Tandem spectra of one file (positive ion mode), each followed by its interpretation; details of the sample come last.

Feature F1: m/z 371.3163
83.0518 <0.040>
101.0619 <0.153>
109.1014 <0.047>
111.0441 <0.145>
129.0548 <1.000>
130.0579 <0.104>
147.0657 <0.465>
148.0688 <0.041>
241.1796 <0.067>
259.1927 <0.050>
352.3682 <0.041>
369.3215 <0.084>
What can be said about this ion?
The ion is C22H43O4+. A better scan would help confirm this. Eluted at 8.4 min.
Assigned peaks: m/z 109.1014 C8H13+; m/z 111.0441 C6H7O2+; m/z 129.0548 C6H9O3+; m/z 147.0657 C6H11O4+; m/z 241.1796 C14H25O3+ (loss of C8H18O)

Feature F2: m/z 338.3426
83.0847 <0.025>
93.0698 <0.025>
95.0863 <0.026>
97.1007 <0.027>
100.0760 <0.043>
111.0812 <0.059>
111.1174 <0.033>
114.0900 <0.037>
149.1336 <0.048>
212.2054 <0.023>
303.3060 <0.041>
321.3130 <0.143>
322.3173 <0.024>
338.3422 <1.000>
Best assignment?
Probably FA 22:1 amide, C22H43NO, as [M+H]+. Eluted at 8.4 min.
Assigned peaks: m/z 83.0847 C6H11+; m/z 93.0698 C7H9+; m/z 95.0863 C7H11+; m/z 97.1007 C7H13+; m/z 100.0760 C5H10NO+; m/z 111.1174 C8H15+; m/z 321.3130 C22H41O+ (loss of NH3); m/z 338.3422 precursor

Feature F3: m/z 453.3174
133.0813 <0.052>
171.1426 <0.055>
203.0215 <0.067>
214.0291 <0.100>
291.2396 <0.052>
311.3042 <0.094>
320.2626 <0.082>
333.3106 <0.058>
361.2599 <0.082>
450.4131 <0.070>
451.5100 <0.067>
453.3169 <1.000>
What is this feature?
Ion formula probably C24H46NaO6+. A better scan would help confirm this. Eluted at 8.1 min.

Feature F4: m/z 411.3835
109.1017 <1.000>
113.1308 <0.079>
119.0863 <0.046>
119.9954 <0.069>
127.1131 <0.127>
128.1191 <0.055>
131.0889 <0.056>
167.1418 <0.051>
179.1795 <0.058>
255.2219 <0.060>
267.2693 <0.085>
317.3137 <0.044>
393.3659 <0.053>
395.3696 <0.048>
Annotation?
C26H51O3+; most likely C26H50O3 as [M+H]+. No structure assigned. A better scan would help confirm this. Eluted at 8.4 min.
Assigned peaks: m/z 109.1017 C8H13+; m/z 167.1418 C11H19O+; m/z 179.1795 C13H23+; m/z 267.2693 C18H35O+ (loss of C8H16O2)

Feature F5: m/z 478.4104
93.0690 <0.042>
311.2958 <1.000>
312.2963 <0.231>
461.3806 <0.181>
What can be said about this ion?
The ion is C26H56NO6+. Some main peaks are unassigned, so the spectrum may be mixed. Eluted at 8.1 min.

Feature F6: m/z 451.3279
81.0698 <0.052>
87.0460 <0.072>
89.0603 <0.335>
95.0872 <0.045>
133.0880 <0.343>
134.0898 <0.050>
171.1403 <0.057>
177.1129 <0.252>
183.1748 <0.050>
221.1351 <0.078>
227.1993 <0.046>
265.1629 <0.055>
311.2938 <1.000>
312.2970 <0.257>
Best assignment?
Low-mass fragments fit 89.0603 C4H9O2+, 81.0698 C6H9+. Eluted at 7.9 min.

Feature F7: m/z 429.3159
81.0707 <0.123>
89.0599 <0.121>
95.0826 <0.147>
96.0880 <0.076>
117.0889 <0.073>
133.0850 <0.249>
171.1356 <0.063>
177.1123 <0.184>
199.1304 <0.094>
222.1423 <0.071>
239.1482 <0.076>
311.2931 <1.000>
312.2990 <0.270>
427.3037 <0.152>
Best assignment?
Low-mass fragments fit 89.0599 C4H9O2+, 81.0707 C6H9+. Eluted at 8.0 min.

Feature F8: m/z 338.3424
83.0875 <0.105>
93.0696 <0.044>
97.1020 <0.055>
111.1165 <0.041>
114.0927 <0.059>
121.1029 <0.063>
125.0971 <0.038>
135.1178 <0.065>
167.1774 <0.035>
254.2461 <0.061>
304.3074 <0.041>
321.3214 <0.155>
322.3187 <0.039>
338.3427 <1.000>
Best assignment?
The ion is C22H44NO+. Eluted at 8.4 min.

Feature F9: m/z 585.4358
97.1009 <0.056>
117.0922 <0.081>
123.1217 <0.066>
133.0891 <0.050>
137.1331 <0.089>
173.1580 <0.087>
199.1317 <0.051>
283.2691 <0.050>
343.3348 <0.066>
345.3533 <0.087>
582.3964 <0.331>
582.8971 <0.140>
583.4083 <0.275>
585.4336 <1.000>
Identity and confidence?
Ion formula probably C31H62NaO8+. A better scan would help confirm this. Eluted at 8.5 min.

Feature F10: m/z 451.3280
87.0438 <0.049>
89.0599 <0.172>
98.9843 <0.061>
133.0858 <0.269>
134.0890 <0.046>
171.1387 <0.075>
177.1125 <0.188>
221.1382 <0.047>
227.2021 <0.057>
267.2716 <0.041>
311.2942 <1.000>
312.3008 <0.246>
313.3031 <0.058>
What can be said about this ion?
Candidate ion formulas, none certain: C23H47O8+ 0.27. Low-mass fragments fit 171.1387 C10H19O2+, 89.0599 C4H9O2+. Eluted at 8.0 min.

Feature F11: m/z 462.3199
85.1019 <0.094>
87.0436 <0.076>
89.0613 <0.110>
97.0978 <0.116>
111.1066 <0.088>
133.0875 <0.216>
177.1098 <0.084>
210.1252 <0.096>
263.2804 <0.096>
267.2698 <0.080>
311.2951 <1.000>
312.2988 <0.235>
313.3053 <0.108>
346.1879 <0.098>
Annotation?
Ion formula probably C27H44NO5+. Eluted at 7.9 min.
Assigned peaks: m/z 85.1019 C6H13+; m/z 87.0436 C4H7O2+; m/z 311.2951 C20H39O2+ (loss of C7H5NO3)

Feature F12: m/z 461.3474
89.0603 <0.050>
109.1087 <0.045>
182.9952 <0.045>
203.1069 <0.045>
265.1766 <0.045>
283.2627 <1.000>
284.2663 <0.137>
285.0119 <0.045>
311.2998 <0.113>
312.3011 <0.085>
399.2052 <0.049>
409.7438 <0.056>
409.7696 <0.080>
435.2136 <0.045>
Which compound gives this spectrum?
Ion formula probably C25H49O7+. A better scan would help confirm this. Eluted at 8.0 min.
Chance of each structure for C25H48O7 [M+H]+: CCCCCCCCCCCCCCCC(=O)OCCOCCOCCOCCC(=O)O 0.08; CCCCCCCCCCCCCCCC(=O)OCCOCCOCCOCC(=O)OC 0.07; something else 0.85
Assigned peaks: m/z 203.1069 C13H15O2+; m/z 283.2627 C18H35O2+ (loss of C7H14O5)

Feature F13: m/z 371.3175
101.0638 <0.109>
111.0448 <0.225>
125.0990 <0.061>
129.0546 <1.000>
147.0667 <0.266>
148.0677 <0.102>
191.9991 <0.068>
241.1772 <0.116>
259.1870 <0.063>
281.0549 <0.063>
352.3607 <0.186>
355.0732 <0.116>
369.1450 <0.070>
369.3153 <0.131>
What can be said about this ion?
The ion is C22H43O4+. A better scan would help confirm this. Eluted at 8.3 min.
Assigned peaks: m/z 111.0448 C6H7O2+; m/z 129.0546 C6H9O3+

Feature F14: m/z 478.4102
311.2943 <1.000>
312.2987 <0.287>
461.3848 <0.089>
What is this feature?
The ion is C26H56NO6+. Some main peaks are unassigned, so the spectrum may be mixed. Eluted at 8.2 min.

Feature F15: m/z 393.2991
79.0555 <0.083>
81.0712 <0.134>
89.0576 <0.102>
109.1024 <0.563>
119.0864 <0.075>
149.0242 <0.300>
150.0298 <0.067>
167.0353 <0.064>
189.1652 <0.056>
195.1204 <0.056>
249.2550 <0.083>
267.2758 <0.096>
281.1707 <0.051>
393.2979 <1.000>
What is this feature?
Ion formula probably C24H41O4+. A better scan would help confirm this. Eluted at 8.4 min.

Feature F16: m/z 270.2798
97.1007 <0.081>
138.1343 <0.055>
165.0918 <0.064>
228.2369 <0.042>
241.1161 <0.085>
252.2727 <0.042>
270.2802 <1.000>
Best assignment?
The ion is C17H36NO+. A better scan would help confirm this. Eluted at 8.1 min.

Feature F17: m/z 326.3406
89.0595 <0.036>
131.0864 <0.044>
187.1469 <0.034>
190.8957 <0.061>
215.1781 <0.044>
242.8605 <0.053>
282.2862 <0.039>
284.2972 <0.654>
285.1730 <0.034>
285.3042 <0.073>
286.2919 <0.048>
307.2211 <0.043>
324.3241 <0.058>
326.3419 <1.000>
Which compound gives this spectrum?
The ion is C21H44NO+. A better scan would help confirm this. Eluted at 8.4 min.

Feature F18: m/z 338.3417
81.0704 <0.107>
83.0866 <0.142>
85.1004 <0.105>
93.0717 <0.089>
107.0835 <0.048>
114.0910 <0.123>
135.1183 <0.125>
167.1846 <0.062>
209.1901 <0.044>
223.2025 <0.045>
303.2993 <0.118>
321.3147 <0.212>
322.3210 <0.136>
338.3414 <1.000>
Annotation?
The ion is C22H44NO+. Eluted at 8.3 min.

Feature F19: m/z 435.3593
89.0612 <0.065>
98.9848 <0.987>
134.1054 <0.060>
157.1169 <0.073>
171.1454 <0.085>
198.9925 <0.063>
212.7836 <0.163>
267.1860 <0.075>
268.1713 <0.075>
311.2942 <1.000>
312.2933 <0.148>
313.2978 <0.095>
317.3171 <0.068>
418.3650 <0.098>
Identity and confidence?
The ion is C24H52O4P+. A better scan would help confirm this. Eluted at 8.2 min.

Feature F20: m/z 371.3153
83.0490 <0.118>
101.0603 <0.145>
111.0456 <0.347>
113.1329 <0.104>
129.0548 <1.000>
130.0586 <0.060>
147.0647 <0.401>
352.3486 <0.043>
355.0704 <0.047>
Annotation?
The ion is C22H43O4+. A better scan would help confirm this. Eluted at 8.3 min.
Assigned peaks: m/z 83.0490 C5H7O+; m/z 101.0603 C5H9O2+; m/z 113.1329 C8H17+; m/z 129.0548 C6H9O3+; m/z 147.0647 C6H11O4+

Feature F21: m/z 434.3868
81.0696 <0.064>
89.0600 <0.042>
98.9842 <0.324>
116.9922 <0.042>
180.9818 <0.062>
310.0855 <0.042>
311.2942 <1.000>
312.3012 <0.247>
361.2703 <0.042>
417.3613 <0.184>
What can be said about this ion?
The ion is C24H52NO5+. Some main peaks are unassigned, so the spectrum may be mixed. Eluted at 8.2 min.

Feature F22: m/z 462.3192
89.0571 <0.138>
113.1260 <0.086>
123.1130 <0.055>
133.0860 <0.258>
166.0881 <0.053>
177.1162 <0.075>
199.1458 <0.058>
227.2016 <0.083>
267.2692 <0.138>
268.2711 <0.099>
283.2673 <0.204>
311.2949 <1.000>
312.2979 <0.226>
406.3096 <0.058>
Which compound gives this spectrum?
Ion formula probably C27H44NO5+. A better scan would help confirm this. Eluted at 7.9 min.
Chance of each structure for C27H40O5 [M+NH4]+: CC1CCC2(OC1)OC1CC3C4CCC5CC(O)CCC5(C)C4C(=O)C(=O)C3(C)C1C2C 0.13; CC1COC2(OC3CC4C5CCC6CC(O)CCC6(C)C5CC(=O)C4(C)C3C2C)C(=O)C1 0.08; Nummularogenin, CC1CCC2(OC1)OC1CC3C4CCC5CC(O)C(=O)CC5(C)C4CC(=O)C3(C)C1C2C 0.08; CC1COC2(OC3CC4C5CC(=O)C6CC(O)CCC6(C)C5CCC4(C)C3C2C)C(=O)C1 0.07; something else 0.64
Assigned peaks: m/z 267.2692 C18H35O+ (loss of C9H9NO4); m/z 311.2949 C20H39O2+ (loss of C7H5NO3)

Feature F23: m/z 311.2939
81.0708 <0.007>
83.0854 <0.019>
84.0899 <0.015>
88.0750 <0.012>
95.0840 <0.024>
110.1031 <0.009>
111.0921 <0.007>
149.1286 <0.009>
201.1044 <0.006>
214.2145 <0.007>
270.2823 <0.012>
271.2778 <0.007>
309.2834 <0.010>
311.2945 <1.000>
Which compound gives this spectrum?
The ion is C20H39O2+. A better scan would help confirm this. Eluted at 8.1 min.

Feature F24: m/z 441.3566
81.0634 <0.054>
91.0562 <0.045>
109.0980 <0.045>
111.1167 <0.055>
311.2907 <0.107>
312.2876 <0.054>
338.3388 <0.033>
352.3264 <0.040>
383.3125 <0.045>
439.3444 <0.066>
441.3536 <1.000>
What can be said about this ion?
Ion formula probably C26H49O5+. A better scan would help confirm this. Eluted at 8.0 min.

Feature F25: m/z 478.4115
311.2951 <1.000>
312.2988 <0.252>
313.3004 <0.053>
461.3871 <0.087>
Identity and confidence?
The ion is C26H56NO6+. Some main peaks are unassigned, so the spectrum may be mixed. Eluted at 8.2 min.

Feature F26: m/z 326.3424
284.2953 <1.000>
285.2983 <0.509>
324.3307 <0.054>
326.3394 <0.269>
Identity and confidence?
The ion is C21H44NO+. A better scan would help confirm this. Eluted at 8.5 min.
Chance of each structure for C21H43NO [M+H]+: N-propyloctadecanamide, CCCCCCCCCCCCCCCCCC(=O)NCCC 0.13; something else 0.87
Assigned peaks: m/z 284.2953 C18H38NO+ (loss of C3H6); m/z 326.3394 precursor

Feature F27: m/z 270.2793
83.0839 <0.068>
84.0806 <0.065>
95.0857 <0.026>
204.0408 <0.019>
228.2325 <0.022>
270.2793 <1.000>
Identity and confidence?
C17H36NO+; most likely C17H35NO as [M+H]+. No structure assigned. Eluted at 8.2 min.
Assigned peaks: m/z 84.0806 C5H10N+ (loss of C12H26O); m/z 95.0857 C7H11+ (loss of C10H25NO); m/z 228.2325 C14H30NO+ (loss of C3H6); m/z 270.2793 precursor

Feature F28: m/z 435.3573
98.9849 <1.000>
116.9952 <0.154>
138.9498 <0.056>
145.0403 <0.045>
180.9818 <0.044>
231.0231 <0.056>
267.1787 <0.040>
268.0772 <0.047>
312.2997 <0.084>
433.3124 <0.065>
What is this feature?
Tentatively Tris(2-ethylhexyl)phosphate, CCCCC(CC)COP(=O)(OCC(CC)CCCC)OCC(CC)CCCC (C24H51O4P, [M+H]+). A better scan would help confirm this. Eluted at 8.3 min.
Chance of each structure for C24H51O4P [M+H]+: Tris(2-ethylhexyl)phosphate, CCCCC(CC)COP(=O)(OCC(CC)CCCC)OCC(CC)CCCC 0.53; didodecyl hydrogen phosphate, CCCCCCCCCCCCOP(=O)(O)OCCCCCCCCCCCC 0.03; trioctyl phosphate, CCCCCCCCOP(=O)(OCCCCCCCC)OCCCCCCCC 0.03; something else 0.41
Assigned peaks: m/z 98.9849 H4O4P+

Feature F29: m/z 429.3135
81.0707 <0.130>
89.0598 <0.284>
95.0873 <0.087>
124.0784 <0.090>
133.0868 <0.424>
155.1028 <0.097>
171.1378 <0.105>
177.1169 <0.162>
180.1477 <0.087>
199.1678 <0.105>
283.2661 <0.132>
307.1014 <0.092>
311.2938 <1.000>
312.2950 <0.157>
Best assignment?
Ion formula probably C26H41N2O3+. A better scan would help confirm this. Eluted at 8.0 min.

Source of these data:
Sample origin: Homo sapiens
Instrument: maXis impact HD
Preparation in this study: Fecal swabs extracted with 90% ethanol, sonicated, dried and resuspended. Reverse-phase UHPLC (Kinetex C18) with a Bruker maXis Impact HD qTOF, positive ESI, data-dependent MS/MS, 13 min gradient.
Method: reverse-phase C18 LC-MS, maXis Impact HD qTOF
Extract: 90% ethanol-water
Material: stool (fecal swab)
Study: American Gut Phase 1 - Metabolomics
